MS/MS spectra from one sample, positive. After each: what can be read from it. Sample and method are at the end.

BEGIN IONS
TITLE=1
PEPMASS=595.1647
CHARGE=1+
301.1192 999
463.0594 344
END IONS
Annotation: Best ion formula, uncertain: C27H31O15+. This scan alone may not settle the call. Much of the strong signal is not assigned to this ion. Retention 46.4 min. CE 35.

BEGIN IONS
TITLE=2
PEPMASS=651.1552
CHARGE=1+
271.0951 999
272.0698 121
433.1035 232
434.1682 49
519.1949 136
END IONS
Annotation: Ion formula C29H31O17+; adduct and structure open. This scan alone may not settle the call. Retention 46.7 min. CE 35.

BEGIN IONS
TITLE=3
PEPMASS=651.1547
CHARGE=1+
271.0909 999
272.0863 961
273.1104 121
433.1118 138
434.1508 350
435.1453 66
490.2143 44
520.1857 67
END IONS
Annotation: Ion formula C29H31O17+; adduct and structure open. This scan alone may not settle the call. Much of the strong signal is not assigned to this ion. Retention 46.7 min. CE 35.

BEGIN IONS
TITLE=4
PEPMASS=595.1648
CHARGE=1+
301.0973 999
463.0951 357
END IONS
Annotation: Ion formula C27H31O15+; adduct and structure open. This scan alone may not settle the call. Much of the strong signal is not assigned to this ion. Retention 46.4 min. CE 35.

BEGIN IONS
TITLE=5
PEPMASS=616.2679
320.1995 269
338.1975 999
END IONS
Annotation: Tentative formulas, best first: C31H42N3O8S+ (89% of fragment height). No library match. Retention 46.8 min. CE 35.

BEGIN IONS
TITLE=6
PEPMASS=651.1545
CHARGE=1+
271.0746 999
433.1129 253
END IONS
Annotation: Ion formula C29H31O17+; adduct and structure open. This scan alone may not settle the call. Confidence 0.97. Retention 46.8 min. CE 35.

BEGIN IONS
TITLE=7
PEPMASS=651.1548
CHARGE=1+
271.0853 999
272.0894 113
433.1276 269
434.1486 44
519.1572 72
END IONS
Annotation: Ion formula C29H31O17+; adduct and structure open. This scan alone may not settle the call. Much of the strong signal is not assigned to this ion. Retention 46.7 min. CE 35.

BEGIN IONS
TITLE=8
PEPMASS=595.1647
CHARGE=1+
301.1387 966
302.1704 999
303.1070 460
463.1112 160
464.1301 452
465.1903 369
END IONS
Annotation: Ion formula C27H31O15+; adduct and structure open. This scan alone may not settle the call. Retention 46.5 min. CE 35.

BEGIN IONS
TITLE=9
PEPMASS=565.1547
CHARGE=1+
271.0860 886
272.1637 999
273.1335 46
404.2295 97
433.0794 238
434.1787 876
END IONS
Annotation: Best ion formula, uncertain: C26H29O14+. This scan alone may not settle the call. Much of the strong signal is not assigned to this ion. Retention 46.3 min. CE 35.

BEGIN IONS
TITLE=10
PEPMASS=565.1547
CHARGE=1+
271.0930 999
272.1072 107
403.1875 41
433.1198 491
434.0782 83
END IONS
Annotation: Ion formula C26H29O14+; adduct and structure open. This scan alone may not settle the call. Much of the strong signal is not assigned to this ion. Retention 46.3 min. CE 35.

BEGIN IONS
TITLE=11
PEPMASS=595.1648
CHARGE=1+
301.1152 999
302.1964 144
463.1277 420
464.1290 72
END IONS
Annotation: Ion formula C27H31O15+; adduct and structure open. This scan alone may not settle the call. Retention 46.4 min. CE 35.

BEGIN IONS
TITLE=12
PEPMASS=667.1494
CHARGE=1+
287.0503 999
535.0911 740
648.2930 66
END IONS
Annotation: Tentative formulas, best first: C29H31O18+ (64% of fragment height). Top candidate: [M+H]+ of C29H30O18. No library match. Retention 46.2 min. CE 35.

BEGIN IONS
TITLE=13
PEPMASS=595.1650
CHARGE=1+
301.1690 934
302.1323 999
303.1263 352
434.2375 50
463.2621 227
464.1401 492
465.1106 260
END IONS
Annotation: Best ion formula, uncertain: C27H31O15+. This scan alone may not settle the call. Much of the strong signal is not assigned to this ion. Retention 46.5 min. CE 35.

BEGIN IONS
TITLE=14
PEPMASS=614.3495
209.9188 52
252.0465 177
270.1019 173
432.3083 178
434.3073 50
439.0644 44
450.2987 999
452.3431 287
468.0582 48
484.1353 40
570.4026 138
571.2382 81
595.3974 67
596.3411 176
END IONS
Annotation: Formula: undetermined. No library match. The spectrum may be mixed. Retention 46.4 min. CE 35.

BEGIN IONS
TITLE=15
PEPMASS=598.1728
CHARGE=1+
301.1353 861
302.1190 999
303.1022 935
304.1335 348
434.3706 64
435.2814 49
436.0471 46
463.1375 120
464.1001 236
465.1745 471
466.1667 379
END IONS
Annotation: Tentative formulas, best first: C30H32NO10S+ (83% of fragment height). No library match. Retention 46.6 min. CE 35.

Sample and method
Listed for the study as a whole: Petroselinum crispum, blank sample
Mass spectrometer: LTQ-FT (Thermo Fisher Scientific)
This injection: cultivar: Paramount; tissue: shoot; treatment: cultivation shelf grown; organism: Petroselinum crispum
Project: LC-MS analysis of parsley
Accession: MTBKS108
